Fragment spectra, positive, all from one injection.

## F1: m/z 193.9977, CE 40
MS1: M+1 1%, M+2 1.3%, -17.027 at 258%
strong (>30%): 176.9710 [CH7O6P2+ loss of NH3] 158.9606 [CH5O5P2+ loss of H2O + NH3]
medium (5-30%): 98.9840 72.0807
weak (<5%): 123.0111 97.0053 71.0730
Assignment: Likely Medronic acid, O=P(O)(O)CP(=O)(O)O (CH6O6P2, [M+NH4]+). (p = 0.80). Eluted at 17.8 min.
Ranked candidates for CH6O6P2 [M+NH4]+: Medronic acid, O=P(O)(O)CP(=O)(O)O, p=0.80 | other, p=0.20

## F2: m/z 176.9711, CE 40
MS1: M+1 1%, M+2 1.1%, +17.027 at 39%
strong (>30%): 176.9711 [precursor] 158.9606 [CH5O5P2+ loss of H2O]
medium (5-30%): 98.9841
weak (<5%): 149.0233 140.9498 97.0050 78.9944
Assignment: [M+H]+ of CH6O6P2; a weak lead is Medronic acid, O=P(O)(O)CP(=O)(O)O or something close to it. (p = 0.53). Eluted at 17.8 min.
Ranked candidates for CH6O6P2 [M+H]+: Medronic acid, O=P(O)(O)CP(=O)(O)O, p=0.47 | other, p=0.53

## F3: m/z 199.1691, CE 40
strong (>30%): 180.9426 111.1167 [C8H15+ loss of C4H8O2] 69.0699 [C5H9+ loss of C7H14O2]
medium (5-30%): 168.8575 158.9619 133.8647 83.0846 [C6H11+ loss of C6H12O2] 71.0495 [C4H7O+ loss of C8H16O] 55.0542 [C4H7+ loss of C8H16O2]
Assignment: Ion formula C12H23O2+; adduct and structure open. (p = 0.97) The spectrum may be mixed. Eluted at 17.9 min.

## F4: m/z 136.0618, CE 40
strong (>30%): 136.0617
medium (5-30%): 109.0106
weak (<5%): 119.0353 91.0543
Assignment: Ion formula C5H6N5+; adduct and structure open. The spectrum may be mixed. Eluted at 17.9 min.

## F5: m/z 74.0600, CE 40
strong (>30%): 74.0599 [precursor]
weak (<5%): 56.0495 [C3H6N+ loss of H2O] 52.6106
Assignment: C3H8NO+; most likely C3H7NO as [M+H]+. No structure assigned. A better scan would help confirm this. (p = 0.83). Eluted at 17.8 min.
Ranked candidates for C3H7NO [M+H]+: Aminoacetone, CC(=O)CN, p=0.35 | Propanamide, CCC(N)=O, p=0.08 | 2-aminoprop-2-en-1-ol, C=C(N)CO, p=0.03 | other, p=0.54

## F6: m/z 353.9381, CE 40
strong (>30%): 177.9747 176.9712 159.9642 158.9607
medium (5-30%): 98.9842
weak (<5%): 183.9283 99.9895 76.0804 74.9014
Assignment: Reads as inorganic or metal-containing ion. (p = 0.80). Eluted at 17.9 min.

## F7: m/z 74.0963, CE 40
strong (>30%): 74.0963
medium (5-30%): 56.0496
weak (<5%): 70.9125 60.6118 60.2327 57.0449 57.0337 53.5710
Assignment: Ion formula C4H12N+; adduct and structure open. The spectrum may be mixed. Eluted at 17.8 min.

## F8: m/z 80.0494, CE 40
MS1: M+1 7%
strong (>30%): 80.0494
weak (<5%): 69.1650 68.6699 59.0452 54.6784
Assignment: Ion formula C5H6N+; adduct and structure open. Possibly formed in the source. Eluted at 17.9 min.

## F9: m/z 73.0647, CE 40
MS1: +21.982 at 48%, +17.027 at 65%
strong (>30%): 73.0647 [precursor]
medium (5-30%): 56.0497 55.0544 [C4H7+ loss of H2O]
Assignment: C4H9O+; most likely C4H8O as [M+H]+. No structure assigned. Likely class: Organooxygen compounds. (p = 0.95). Eluted at 17.9 min.
Ranked candidates for C4H8O [M+H]+: 2-methylpropanal, CC(C)C=O, p=0.08 | Butanone, CCC(C)=O, p=0.08 | Butanal, CCCC=O, p=0.08 | other, p=0.76

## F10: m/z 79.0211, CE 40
strong (>30%): 79.0211 [precursor] 63.9978
medium (5-30%): 61.0107 [C2H5S+ loss of H2O]
weak (<5%): 62.9898 62.0185
Assignment: [M+H]+ of C2H6OS; best candidate, uncertain: Dimethyl sulfoxide, C[S+](C)[O-]. (p = 0.65). Eluted at 17.8 min.
Ranked candidates for C2H6OS [M+H]+: Dimethyl sulfoxide, C[S+](C)[O-], p=0.65 | other, p=0.35

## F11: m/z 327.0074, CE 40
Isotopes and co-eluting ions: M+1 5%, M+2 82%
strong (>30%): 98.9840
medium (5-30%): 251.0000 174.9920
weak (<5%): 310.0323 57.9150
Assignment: Best ion formula, uncertain: C9H19Cl3O4P+. (p = 0.88). Eluted at 17.8 min.
Ranked candidates for C9H18Cl3O4P [M+H]+: Tris(1-chloro-2-propyl)phosphate, CC(CCl)OP(=O)(OC(C)CCl)OC(C)CCl, p=0.30 | Tris(2-chloropropyl) phosphate, CC(Cl)COP(=O)(OCC(C)Cl)OCC(C)Cl, p=0.04 | other, p=0.66

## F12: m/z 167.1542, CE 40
strong (>30%): 167.1544 [precursor]
medium (5-30%): 149.0232 139.1228 [C8H15N2+ loss of C2H4] 121.1011 [C9H13+ loss of CH6N2] 107.0855 [C8H11+ loss of C2H8N2]
weak (<5%): 149.1316 149.0956 126.1277 [C8H16N+ loss of C2H3N] 124.0875 122.0966 [C8H12N+ loss of C2H7N] 119.1382 109.0646 93.0699 [C7H9+ loss of C3H10N2] 83.0854 [C6H11+ loss of C4H8N2] 81.0699 [C6H9+ loss of C4H10N2] 79.0543 [C6H7+ loss of C4H12N2] 69.0700 [C5H9+ loss of C5H10N2]
Assignment: Ion formula C10H19N2+; adduct and structure open. (p = 0.96). Eluted at 17.9 min.

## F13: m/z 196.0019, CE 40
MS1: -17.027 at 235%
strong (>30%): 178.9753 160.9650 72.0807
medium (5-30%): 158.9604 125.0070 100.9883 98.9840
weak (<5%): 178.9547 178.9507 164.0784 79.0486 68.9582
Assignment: Reads as inorganic or metal-containing ion. (p = 0.80). Eluted at 17.8 min.

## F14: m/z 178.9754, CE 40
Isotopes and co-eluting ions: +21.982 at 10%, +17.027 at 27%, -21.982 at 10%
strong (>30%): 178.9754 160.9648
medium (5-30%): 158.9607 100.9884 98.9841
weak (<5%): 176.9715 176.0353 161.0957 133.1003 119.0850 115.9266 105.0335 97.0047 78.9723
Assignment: Reads as inorganic or metal-containing ion. (p = 0.80). Eluted at 17.9 min.

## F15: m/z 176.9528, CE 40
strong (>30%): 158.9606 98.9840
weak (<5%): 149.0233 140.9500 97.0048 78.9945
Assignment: Reads as inorganic or metal-containing ion. (p = 0.80) The spectrum may be mixed. Eluted at 17.8 min.

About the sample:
Acquired on: Thermo Q Exactive HF-X Orbitrap
Run type: pooled QC
Method: data-dependent MS/MS, positive mode
Sample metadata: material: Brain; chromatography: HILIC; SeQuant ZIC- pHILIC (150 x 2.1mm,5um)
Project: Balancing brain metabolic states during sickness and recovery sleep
